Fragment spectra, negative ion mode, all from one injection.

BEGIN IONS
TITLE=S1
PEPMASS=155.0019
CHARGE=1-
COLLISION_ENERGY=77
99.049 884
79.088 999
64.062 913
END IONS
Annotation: Best ion formula, uncertain: C3H7O5S-. A better scan would help confirm this. Retention time: 903 s.

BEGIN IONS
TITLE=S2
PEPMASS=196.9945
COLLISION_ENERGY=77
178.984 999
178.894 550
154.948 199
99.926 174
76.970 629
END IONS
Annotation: Likely inorganic or metal-containing ion. Estimated probability 0.80. Retention time: 903 s.

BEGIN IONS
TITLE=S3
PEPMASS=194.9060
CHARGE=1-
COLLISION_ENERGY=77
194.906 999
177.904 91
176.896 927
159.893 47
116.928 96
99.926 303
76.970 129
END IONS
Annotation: Likely inorganic or metal-containing ion. Estimated probability 0.80. Retention time: 906 s.

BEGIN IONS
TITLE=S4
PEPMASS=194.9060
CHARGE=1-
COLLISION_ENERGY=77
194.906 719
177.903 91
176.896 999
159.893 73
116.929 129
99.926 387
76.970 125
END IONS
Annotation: Likely inorganic or metal-containing ion. Estimated probability 0.80. Retention time: 899 s.

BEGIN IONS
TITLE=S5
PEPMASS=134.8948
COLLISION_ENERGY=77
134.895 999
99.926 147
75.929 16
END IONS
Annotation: Likely inorganic or metal-containing ion. A better scan would help confirm this. Estimated probability 0.78. Retention time: 907 s.

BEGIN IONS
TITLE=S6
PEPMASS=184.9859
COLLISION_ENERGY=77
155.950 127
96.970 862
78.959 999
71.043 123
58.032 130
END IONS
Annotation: [M-H]- of C3H7O7P; a weak lead is 3-phosphoglyceric acid, O=C(O)C(O)COP(=O)(O)O or something close to it. Estimated probability 0.52. Retention time: 900 s.
Peak formulas, by exact mass: m/z 78.959 O3P- | m/z 96.970 H2O4P-
Possible structures for C3H7O7P [M-H]- (probability): 3-phosphoglyceric acid, O=C(O)C(O)COP(=O)(O)O: 0.41 | 2-phosphoglyceric acid, O=C(O)C(CO)OP(=O)(O)O: 0.25 | something else: 0.34

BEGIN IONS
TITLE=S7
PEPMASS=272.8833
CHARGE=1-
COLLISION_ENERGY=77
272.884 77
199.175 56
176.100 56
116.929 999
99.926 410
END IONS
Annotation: Likely inorganic or metal-containing ion. Estimated probability 0.65. Retention time: 903 s.

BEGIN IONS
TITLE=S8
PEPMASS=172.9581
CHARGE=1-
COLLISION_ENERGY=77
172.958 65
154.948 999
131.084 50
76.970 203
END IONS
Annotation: Best ion formula, uncertain: C2H5O5S2-. A better scan would help confirm this. Estimated probability 0.89. Retention time: 903 s.
Peak formulas, by exact mass: m/z 76.970 CHO2S- | m/z 154.948 C2H3O4S2- | m/z 172.958 C2H5O5S2- precursor

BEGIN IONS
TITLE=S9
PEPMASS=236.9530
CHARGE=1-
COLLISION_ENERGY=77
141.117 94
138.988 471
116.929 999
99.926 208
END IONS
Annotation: Likely inorganic or metal-containing ion. Estimated probability 0.80. The spectrum may be mixed. Retention time: 909 s.

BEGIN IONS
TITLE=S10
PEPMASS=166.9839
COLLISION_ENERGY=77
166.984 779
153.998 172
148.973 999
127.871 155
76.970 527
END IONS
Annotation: Likely inorganic or metal-containing ion. Estimated probability 0.65. Retention time: 907 s.

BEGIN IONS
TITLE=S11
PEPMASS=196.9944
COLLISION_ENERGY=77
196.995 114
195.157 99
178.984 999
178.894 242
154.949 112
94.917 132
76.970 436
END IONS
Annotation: Likely inorganic or metal-containing ion. Estimated probability 0.80. Retention time: 900 s.

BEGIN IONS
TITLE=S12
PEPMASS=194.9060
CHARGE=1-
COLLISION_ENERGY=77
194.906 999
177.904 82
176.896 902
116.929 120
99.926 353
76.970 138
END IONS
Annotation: Likely inorganic or metal-containing ion. Estimated probability 0.80. Retention time: 909 s.

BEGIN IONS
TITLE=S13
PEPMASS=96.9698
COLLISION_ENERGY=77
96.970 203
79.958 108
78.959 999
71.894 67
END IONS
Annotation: Best ion formula, uncertain: CH2ClO3-. A better scan would help confirm this. Estimated probability 0.82. Retention time: 901 s.
Peak formulas, by exact mass: m/z 78.959 CClO2- | m/z 96.970 CH2ClO3- precursor
Possible structures for CH3ClO3 [M-H]- (probability): chloromethanetriol, OC(O)(O)Cl: 0.26 | something else: 0.74

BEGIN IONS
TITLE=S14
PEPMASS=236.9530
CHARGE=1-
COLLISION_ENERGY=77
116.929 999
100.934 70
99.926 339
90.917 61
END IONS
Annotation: Likely inorganic or metal-containing ion. A better scan would help confirm this. Estimated probability 0.78. Retention time: 902 s.

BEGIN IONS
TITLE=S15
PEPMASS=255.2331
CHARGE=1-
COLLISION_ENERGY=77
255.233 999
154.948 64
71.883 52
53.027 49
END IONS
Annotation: Ion formula C16H31O2-; adduct and structure open. Retention time: 906 s.

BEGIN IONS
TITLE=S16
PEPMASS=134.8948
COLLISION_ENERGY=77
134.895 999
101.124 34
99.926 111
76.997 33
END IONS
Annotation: Likely inorganic or metal-containing ion. A better scan would help confirm this. Estimated probability 0.78. Retention time: 900 s.

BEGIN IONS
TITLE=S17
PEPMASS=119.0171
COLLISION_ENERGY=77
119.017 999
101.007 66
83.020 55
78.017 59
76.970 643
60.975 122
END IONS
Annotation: Best ion formula, uncertain: C4H7O2S-. Estimated probability 0.51. Retention time: 906 s.
Peak formulas, by exact mass: m/z 60.975 CHOS- | m/z 76.970 CHO2S- | m/z 101.007 C4H5OS- | m/z 119.017 C4H7O2S- precursor

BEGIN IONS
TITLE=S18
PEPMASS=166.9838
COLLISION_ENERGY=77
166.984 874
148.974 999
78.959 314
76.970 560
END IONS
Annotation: Best ion formula, uncertain: C4H7O3S2-. A better scan would help confirm this. Estimated probability 0.85. Retention time: 911 s.
Peak formulas, by exact mass: m/z 76.970 CHO2S- | m/z 148.974 C4H5O2S2- | m/z 166.984 C4H7O3S2- precursor
Possible structures for C4H8O3S2 [M-H]- (probability): 2,3-bis(sulfanyl)oxolane-2,4-diol, OC1COC(O)(S)C1S: 0.06 | CSS(=O)(=O)C=CCO (in silico): 0.05 | something else: 0.89

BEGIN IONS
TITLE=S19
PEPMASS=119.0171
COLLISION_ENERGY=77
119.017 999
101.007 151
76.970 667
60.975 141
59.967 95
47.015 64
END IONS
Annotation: Best ion formula, uncertain: C4H7O2S-. Class: Sulfonyls. Estimated probability 0.51. Retention time: 910 s.
Peak formulas, by exact mass: m/z 47.015 CH3O2- | m/z 60.975 CHOS- | m/z 76.970 CHO2S- | m/z 101.007 C4H5OS- | m/z 119.017 C4H7O2S- precursor

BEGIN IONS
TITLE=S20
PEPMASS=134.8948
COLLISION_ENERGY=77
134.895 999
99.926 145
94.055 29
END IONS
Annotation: Likely inorganic or metal-containing ion. A better scan would help confirm this. Estimated probability 0.78. Retention time: 903 s.

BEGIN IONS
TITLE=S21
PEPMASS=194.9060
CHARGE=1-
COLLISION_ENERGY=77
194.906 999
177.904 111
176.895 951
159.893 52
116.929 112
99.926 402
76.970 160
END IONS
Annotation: Likely inorganic or metal-containing ion. Estimated probability 0.80. Retention time: 903 s.

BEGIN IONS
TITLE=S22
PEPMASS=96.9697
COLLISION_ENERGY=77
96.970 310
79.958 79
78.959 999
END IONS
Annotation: Best ion formula, uncertain: CH2ClO3-. A better scan would help confirm this. Estimated probability 0.87. Retention time: 905 s.
Peak formulas, by exact mass: m/z 78.959 CClO2- | m/z 96.970 CH2ClO3- precursor
Possible structures for CH3ClO3 [M-H]- (probability): chloromethanetriol, OC(O)(O)Cl: 0.22 | something else: 0.78

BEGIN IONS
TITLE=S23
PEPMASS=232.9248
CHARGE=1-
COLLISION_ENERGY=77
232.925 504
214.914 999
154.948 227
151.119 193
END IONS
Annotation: Likely inorganic or metal-containing ion. Estimated probability 0.80. Retention time: 902 s.

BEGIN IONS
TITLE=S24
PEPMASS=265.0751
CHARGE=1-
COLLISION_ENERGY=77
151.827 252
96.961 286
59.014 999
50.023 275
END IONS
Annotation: Best ion formula, uncertain: C10H17O6S-. Estimated probability 0.83. Retention time: 904 s.
Peak formulas, by exact mass: m/z 59.014 C2H3O2- | m/z 96.961 HO4S-

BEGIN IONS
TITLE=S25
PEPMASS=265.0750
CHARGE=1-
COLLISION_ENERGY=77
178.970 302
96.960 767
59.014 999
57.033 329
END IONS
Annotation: C10H17O6S-; most likely C10H18O6S as [M-H]-. No structure assigned. A better scan would help confirm this. Estimated probability 0.73. Retention time: 908 s.
Peak formulas, by exact mass: m/z 59.014 C2H3O2- | m/z 96.960 HO4S-

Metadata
Sample origin: Escherichia coli
Instrument: Thermo Orbitrap Exploris 240
Time: 4 h
Material: bacterial cell pellet
Strain: clinical isolate
Dose: 4x MIC
Title: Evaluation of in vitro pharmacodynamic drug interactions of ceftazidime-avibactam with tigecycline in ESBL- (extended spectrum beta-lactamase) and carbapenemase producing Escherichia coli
